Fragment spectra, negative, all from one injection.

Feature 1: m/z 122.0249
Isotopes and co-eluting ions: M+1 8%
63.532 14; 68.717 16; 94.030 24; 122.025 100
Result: Composition C6H4NO2-; not identified further. This scan alone may not settle the call. Elutes at 3.7 min. Energy setting: 30.

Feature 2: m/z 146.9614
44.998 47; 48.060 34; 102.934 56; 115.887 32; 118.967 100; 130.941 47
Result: Reads as inorganic or metal-containing ion. The spectrum may be mixed. Elutes at 3.7 min. Energy setting: 30.

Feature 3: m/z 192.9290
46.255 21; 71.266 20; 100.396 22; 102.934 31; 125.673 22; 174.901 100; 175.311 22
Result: Reads as inorganic or metal-containing ion. This scan alone may not settle the call. The spectrum may be mixed. Elutes at 3.7 min. Energy setting: 30.

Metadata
Source: Chryseobacterium timonianum
Instrument: Thermo Orbitrap Exploris 120
Study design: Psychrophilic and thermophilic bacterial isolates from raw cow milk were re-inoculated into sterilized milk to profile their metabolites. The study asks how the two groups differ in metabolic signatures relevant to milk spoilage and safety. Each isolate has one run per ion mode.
Sample: group: psychrophile; material: sterilized milk culture; method: negative ion mode; strain: isolate G5; treatment: psychrophilic isolate inoculated, 6.5 C for 10 days
Data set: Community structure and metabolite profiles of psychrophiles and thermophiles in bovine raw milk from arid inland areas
